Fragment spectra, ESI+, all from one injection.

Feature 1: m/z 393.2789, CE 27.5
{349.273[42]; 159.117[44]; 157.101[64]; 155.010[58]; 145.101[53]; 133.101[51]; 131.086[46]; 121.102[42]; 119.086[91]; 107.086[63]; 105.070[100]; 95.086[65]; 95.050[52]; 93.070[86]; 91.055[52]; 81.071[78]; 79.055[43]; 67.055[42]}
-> Likely formula C27H36O2 ([M+H]+, ion C27H37O2+). Likely class: Prenol lipids.
Peaks:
- 159.117 C12H15+
- 157.101 C12H13+
- 145.101 C11H13+
- 133.101 C10H13+
- 131.086 C10H11+
- 121.102 C9H13+
- 119.086 C9H11+
- 107.086 C8H11+
- 105.070 C8H9+
- 95.086 C7H11+
- 95.050 C6H7O+
- 93.070 C7H9+
- 91.055 C7H7+
- 81.071 C6H9+
- 79.055 C6H7+
- 67.055 C5H7+
Candidates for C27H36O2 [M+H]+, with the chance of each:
- 3-hydroxy-10'-apo-alpha-carotenal, CC(C=CC=O)=CC=CC=C(C)C=CC=C(C)C=CC1C(C)=CC(O)CC1(C)C (37%)
- other (63%)

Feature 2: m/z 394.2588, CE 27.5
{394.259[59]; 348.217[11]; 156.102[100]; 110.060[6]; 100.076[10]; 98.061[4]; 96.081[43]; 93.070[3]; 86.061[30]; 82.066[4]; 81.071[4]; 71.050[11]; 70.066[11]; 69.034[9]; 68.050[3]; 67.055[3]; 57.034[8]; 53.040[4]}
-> Likely formula C22H35NO5 ([M+H]+, ion C22H36NO5+).
Peaks:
- 394.259 precursor
- 348.217 C20H30NO4+ loss of C2H6O
- 156.102 C8H14NO2+
- 110.060 C6H8NO+
- 100.076 C5H10NO+
- 98.061 C5H8NO+
- 96.081 C6H10N+
- 86.061 C4H8NO+
- 82.066 C5H8N+
- 71.050 C4H7O+
- 70.066 C4H8N+
- 69.034 C4H5O+
- 57.034 C3H5O+

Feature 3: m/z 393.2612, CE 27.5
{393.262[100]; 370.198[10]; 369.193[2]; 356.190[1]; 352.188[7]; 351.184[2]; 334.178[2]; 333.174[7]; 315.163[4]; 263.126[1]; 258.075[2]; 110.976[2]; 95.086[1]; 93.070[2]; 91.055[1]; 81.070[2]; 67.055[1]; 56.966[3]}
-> Fragments with one fitting formula: 95.086 C7H11+, 93.070 C7H9+, 91.055 C7H7+, 81.070 C6H9+, 67.055 C5H7+.

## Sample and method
Organism listed for the study: Boehmeria nivea
Instrument: Q Exactive
Dataset: Reference metabolome of Boehmeria nivea, several tissues, redundant spectra removed
